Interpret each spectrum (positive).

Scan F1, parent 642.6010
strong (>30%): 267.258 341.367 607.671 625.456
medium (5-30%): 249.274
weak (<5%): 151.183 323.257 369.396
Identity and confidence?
Tentative composition C39H80NO5+. A better scan would help confirm this. It comes off at 25.0 min.

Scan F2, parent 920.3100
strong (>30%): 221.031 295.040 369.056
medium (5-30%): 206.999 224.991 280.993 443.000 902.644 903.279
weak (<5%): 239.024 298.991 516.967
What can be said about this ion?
Likely siloxane background ion. A better scan would help confirm this. It comes off at 25.0 min.

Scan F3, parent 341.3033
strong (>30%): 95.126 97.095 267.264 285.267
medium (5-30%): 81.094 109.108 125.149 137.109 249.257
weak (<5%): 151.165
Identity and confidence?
Tentative composition C21H41O3+. A better scan would help confirm this. Much of the strong signal is not assigned to this ion. It comes off at 25.0 min.

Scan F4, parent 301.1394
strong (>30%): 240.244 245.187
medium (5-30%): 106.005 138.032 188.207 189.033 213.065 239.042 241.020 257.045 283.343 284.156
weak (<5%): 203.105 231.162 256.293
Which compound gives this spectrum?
Tentative composition C16H22NaO4+. Another ion of the same compound would help confirm this. It comes off at 25.0 min.

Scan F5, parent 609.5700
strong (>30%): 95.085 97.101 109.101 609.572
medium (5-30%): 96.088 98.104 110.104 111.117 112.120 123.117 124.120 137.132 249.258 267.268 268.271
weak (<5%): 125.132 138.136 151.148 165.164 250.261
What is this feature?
By mass alone: 151.148 C11H19+, 137.132 C10H17+, 125.132 C9H17+, 123.117 C9H15+, 111.117 C8H15+, 109.101 C8H13+, 97.101 C7H13+, 95.085 C7H11+. It comes off at 25.1 min.

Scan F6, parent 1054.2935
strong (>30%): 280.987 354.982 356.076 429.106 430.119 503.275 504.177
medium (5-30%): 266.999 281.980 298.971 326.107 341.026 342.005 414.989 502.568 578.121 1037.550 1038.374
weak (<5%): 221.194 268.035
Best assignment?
Likely siloxane background ion. A better scan would help confirm this. It comes off at 25.1 min.

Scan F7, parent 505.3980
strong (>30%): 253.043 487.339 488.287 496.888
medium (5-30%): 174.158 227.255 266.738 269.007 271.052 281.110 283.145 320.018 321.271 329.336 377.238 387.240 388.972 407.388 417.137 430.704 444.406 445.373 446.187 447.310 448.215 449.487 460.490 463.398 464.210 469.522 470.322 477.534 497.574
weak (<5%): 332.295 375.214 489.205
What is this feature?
Tentative composition C30H53N2O4+. A better scan would help confirm this. Much of the strong signal is not assigned to this ion. It comes off at 25.2 min.

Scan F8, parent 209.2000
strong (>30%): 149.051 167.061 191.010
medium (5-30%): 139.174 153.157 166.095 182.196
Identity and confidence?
Tentative composition C13H25N2+. A better scan would help confirm this. Much of the strong signal is not assigned to this ion. It comes off at 25.3 min.

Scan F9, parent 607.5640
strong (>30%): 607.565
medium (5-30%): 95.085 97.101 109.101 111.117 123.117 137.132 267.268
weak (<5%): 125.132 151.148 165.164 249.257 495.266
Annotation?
Ion formula C39H75O4+; adduct and structure open. Likely class: Glycerolipids. It comes off at 25.4 min.
Peaks: 607.565: C39H75O4+ precursor | 267.268: C18H35O+ | 249.257: C18H33+ | 165.164: C12H21+ | 151.148: C11H19+ | 137.132: C10H17+ | 125.132: C9H17+ | 123.117: C9H15+ | 111.117: C8H15+ | 109.101: C8H13+ | 97.101: C7H13+ | 95.085: C7H11+

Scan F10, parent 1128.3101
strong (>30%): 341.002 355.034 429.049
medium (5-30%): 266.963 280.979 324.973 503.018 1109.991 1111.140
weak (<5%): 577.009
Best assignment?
Likely siloxane background ion. A better scan would help confirm this. It comes off at 25.5 min.

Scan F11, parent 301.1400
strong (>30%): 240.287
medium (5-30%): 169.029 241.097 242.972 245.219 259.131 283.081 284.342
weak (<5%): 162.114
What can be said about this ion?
Tentative composition C16H22NaO4+. A better scan would help confirm this. It comes off at 25.5 min.

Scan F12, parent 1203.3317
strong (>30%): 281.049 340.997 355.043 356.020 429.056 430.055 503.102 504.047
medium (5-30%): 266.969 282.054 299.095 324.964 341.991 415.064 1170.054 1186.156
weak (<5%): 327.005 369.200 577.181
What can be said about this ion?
Likely siloxane background ion. A better scan would help confirm this. It comes off at 25.8 min.

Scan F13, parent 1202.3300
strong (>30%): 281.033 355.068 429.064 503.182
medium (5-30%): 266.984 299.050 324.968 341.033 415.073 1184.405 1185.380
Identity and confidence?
Likely siloxane background ion. A better scan would help confirm this. It comes off at 25.8 min.

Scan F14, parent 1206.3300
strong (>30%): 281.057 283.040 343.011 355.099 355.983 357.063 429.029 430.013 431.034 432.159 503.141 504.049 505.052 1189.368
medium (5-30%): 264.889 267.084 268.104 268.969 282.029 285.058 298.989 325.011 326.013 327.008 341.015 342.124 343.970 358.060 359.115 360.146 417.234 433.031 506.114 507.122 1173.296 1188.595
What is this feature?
Likely siloxane background ion. A better scan would help confirm this. It comes off at 25.8 min.

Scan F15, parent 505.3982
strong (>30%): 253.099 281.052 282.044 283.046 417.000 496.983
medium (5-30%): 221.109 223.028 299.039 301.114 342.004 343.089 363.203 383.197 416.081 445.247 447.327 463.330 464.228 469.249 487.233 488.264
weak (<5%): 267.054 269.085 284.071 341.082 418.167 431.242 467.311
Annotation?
Tentative composition C30H53N2O4+. A better scan would help confirm this. Much of the strong signal is not assigned to this ion. It comes off at 26.1 min.

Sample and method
MS platform: LTQ Velos ETD
Method: LC-MS/MS lipidomics, positive mode
Run type: pooled QC
Dataset: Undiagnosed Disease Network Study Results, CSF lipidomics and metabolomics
